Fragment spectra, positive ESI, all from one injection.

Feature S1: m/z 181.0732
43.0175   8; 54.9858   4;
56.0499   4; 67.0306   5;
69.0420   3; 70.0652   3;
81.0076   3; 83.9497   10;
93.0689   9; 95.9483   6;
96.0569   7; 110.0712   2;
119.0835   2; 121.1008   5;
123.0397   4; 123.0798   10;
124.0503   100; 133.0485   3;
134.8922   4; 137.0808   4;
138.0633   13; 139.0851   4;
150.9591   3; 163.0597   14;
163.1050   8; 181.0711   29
By mass alone: 124.0503 C5H6N3O+, 43.0175 C2H3O+.

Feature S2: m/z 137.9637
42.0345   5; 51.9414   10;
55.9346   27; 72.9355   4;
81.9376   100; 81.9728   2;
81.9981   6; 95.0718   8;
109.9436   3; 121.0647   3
Likely inorganic or metal-containing ion.

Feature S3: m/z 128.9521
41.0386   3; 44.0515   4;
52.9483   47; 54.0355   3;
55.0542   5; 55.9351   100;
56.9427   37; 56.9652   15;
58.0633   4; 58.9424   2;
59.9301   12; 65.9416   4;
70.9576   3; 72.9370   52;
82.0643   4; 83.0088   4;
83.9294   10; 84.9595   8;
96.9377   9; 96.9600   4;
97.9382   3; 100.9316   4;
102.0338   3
Likely inorganic or metal-containing ion.

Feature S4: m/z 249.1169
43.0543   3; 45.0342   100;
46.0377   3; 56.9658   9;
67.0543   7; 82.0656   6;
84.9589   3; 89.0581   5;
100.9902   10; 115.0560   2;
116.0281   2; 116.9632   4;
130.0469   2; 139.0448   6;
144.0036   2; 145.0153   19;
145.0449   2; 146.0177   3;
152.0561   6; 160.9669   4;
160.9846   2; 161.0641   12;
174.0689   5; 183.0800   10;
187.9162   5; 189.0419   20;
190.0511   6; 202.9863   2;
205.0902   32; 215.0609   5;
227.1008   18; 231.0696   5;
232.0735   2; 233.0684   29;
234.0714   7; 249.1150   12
By mass alone: 82.0656 C5H8N+, 67.0543 C5H7+.

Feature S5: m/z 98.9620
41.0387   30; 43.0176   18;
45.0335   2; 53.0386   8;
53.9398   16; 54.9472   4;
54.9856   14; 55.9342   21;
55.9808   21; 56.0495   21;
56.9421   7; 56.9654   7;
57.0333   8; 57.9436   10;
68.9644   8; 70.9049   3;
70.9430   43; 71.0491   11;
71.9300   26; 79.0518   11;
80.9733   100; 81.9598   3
Likely inorganic or metal-containing ion.

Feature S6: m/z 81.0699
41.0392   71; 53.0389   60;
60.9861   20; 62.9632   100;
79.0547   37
The ion at 41.0392 would be the monomer if this is a proton-bound dimer. Losses from the precursor: C2H4 to 53.0389. By mass alone: 53.0389 C4H5+.

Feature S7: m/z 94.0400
40.0185   9 <C2H2N+ (C2H2N2 lost)>; 46.9874   7;
51.0240   19; 52.0183   40 <C3H2N+ (CH2N2 lost)>;
59.0374   5; 65.9652   5;
67.0298   100 <C3H3N2+ (HCN lost)>; 77.0401   24;
92.0243   7; 92.0558   7;
94.0398   53 <precursor>
Ion formula probably C4H4N3+. The call may need more than this one scan.

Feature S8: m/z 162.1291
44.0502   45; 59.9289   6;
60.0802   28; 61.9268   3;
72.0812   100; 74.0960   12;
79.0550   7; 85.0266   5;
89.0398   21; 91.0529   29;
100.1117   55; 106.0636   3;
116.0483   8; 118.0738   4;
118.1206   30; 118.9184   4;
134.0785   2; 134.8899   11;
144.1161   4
By mass alone: 100.1117 C6H14N+, 74.0960 C4H12N+, 60.0802 C3H10N+.

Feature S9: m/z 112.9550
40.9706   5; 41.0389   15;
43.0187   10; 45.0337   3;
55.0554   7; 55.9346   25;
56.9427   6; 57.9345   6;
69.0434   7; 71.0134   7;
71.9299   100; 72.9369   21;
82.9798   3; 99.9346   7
Likely inorganic or metal-containing ion.

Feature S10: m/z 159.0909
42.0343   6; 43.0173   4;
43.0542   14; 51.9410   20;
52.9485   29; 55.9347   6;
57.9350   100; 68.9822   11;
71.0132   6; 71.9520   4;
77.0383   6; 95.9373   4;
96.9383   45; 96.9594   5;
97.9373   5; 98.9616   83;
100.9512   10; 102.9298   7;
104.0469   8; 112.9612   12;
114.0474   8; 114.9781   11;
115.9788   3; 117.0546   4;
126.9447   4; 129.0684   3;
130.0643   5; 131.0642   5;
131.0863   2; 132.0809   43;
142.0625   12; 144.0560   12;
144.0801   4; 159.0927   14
Losses from the precursor: HCN to 132.0809. By mass alone: 132.0809 C9H10N+, 77.0383 C6H5+, 43.0542 C3H7+, 42.0343 C2H4N+.

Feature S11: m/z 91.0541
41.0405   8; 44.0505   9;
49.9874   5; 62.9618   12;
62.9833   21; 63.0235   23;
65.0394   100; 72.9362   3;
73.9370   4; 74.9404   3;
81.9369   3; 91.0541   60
Ion formula probably C7H7+. The call may need more than this one scan.

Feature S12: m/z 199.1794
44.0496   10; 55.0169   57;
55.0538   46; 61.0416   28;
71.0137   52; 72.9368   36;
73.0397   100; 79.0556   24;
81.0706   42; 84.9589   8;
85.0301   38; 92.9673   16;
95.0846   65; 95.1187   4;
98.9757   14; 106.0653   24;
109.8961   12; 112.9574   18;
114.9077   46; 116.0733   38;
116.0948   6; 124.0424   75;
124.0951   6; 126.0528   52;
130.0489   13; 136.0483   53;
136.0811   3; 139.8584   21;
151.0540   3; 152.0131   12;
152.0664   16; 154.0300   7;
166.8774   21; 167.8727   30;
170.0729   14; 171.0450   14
By mass alone: 73.0397 C2H5N2O+, 55.0538 C4H7+, 44.0496 C2H6N+.

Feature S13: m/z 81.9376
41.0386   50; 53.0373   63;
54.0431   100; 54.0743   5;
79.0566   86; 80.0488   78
Unassigned.

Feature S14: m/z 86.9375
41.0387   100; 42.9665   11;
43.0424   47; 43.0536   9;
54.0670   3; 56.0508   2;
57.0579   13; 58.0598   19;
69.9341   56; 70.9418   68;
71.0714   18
Not annotated.

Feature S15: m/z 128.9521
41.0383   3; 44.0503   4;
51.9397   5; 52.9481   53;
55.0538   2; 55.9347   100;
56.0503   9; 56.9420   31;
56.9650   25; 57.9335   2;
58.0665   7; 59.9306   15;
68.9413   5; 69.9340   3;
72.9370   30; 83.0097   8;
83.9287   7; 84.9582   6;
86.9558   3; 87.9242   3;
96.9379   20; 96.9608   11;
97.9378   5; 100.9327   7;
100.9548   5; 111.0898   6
Likely inorganic or metal-containing ion.

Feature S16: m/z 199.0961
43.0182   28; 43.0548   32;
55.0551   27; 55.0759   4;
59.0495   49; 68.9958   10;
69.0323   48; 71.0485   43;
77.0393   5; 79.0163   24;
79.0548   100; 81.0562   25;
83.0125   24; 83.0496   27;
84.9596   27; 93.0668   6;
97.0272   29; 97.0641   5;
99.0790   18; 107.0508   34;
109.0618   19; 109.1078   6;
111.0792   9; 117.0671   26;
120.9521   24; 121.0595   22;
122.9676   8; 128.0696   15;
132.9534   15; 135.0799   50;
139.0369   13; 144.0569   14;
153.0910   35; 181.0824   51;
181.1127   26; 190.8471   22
Composition C10H15O4+; not identified further.

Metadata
Organism: Homo sapiens
Mass spectrometer: 6545 Q-TOF LC/MS
Title: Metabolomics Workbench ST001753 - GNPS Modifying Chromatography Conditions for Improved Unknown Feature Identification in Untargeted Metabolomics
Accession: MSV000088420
